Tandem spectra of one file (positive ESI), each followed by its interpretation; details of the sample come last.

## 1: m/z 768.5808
strong (>30%): 184.0757
medium (5-30%): 766.5712 768.5865
weak (<5%): 101.0707 125.0004 185.0755 629.5513 707.4912 708.5033 764.8699 765.5499
-> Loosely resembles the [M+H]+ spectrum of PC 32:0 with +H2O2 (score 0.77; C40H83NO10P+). RT = 12.2 min

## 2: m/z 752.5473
strong (>30%): 184.0756 361.2775 [C23H37O3+] 752.5433 [C39H79NO10P+ precursor]
medium (5-30%): 95.0878 [C7H11+] 123.1203 125.0011 [C2H6O4P+] 132.1015 146.9830 185.0769 186.0787 308.2999 [C20H38NO+] 362.2781 388.2678 389.3024 392.2941 393.2928 569.4435 [C33H61O7+ (loss of C6H18NO3P)] 570.4531 577.5293 [C34H74O4P+ (loss of C5H5NO6)] 611.5344 [C37H71O6+ (loss of C2H8NO4P)] 613.5558 694.4398 748.6146 749.6005 750.5388 750.5947
weak (<5%): 105.0703 [C8H9+] 749.4976
-> Best ion formula, uncertain: C39H79NO10P+. This spectrum alone may not be enough to confirm it. RT = 12.7 min

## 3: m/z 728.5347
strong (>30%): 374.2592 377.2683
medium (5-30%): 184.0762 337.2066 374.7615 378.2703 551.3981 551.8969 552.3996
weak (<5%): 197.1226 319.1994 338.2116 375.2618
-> Ranked ion formulas (unconfirmed): C40H74NO10+ (77% of fragment height). RT = 9.2 min

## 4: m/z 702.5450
strong (>30%): 184.0744 [C5H15NO4P+]
medium (5-30%): 339.2906 [C21H39O3+] 340.2987 364.2739 561.5217 702.5473 [C39H77NO7P+ precursor]
weak (<5%): 86.0949 124.9964 137.1369 175.1323 185.0786 207.1082 209.0462 215.1495 247.2465 311.8797 313.2887 325.2208 380.2482 462.2966 562.5302 [C33H73NO3P+ (loss of C6H4O4)] 563.3745 563.5342 564.5338 643.4069 680.4689 699.5417 700.5663
-> Best ion formula, uncertain: C39H77NO7P+. Class: Glycerophospholipids. RT = 11.6 min

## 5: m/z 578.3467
strong (>30%): 184.0734 [C5H15NO4P+] 393.3401 [C25H45O3+ (loss of C3H8NO6P)] 560.3378 [C28H51NO8P+ (loss of H2O)] 578.3487 [C28H53NO9P+ precursor]
medium (5-30%): 88.0384 [C3H6NO2+] 98.9843 [H4O4P+] 106.0515 [C3H8NO3+] 123.1191 [C9H15+] 154.0876 [C8H12NO2+] 155.0132 173.0210 [C3H10O6P+] 205.1969 [C15H25+] 319.3008 [C22H39O+] 334.2449 352.2542 393.2884 394.3365 [C24H44NO3+ (loss of C4H9O6P)] 406.3291 417.2769 [C22H42O5P+ (loss of C6H11NO4)] 447.4562 473.3003 491.2941 506.3494 535.8408 561.3381 575.3757 575.4205 576.4073
-> Tentatively the lipid LPS 22:2 (C28H52NO9P, [M+H]+). RT = 8.8 min

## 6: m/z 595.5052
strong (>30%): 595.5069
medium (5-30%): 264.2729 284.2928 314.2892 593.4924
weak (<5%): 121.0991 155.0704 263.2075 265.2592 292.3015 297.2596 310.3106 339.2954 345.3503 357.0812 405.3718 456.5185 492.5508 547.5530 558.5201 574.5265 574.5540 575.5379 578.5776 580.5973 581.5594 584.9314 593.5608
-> Ranked ion formulas (unconfirmed): C35H67N2O5+ (46% of fragment height). RT = 12.9 min

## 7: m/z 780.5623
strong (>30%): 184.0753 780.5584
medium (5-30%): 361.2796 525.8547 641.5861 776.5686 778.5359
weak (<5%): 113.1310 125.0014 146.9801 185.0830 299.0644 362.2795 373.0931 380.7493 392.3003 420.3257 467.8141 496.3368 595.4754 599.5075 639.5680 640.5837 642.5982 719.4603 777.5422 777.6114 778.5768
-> C44H79NO8P+; most likely C44H78NO8P as [M+H]+. No structure assigned. Class: Glycerophospholipids. RT = 12.9 min

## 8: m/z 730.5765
strong (>30%): 184.0754 339.2921 [C21H39O3+] 392.2944 589.5560 [C39H73O3+ (loss of C2H8NO4P)] 726.8337 727.5735 730.5758 [C41H81NO7P+ precursor]
medium (5-30%): 99.1242 118.0852 121.1031 [C9H13+] 166.1294 211.2081 [C14H27O+] 222.7438 244.1711 [C16H22NO+] 279.2745 307.3093 308.3083 340.2979 364.2667 463.2957 563.3574 590.5525 601.4915 686.4474 727.1841 727.5295 728.4977 728.5541
-> Best ion formula, uncertain: C41H81NO7P+. RT = 13.6 min

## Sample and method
Source: Mus musculus
Acquired on: maXis
Antibiotics: none
Method: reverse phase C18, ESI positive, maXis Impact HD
Material: feces
Health: obese, CD8KO
Time: 6 months
Treatment: high-fat diet
Strain: C57Bl/6
Extract: ethanol-water (9:1)
Genotype: Cd8a knockout
Project: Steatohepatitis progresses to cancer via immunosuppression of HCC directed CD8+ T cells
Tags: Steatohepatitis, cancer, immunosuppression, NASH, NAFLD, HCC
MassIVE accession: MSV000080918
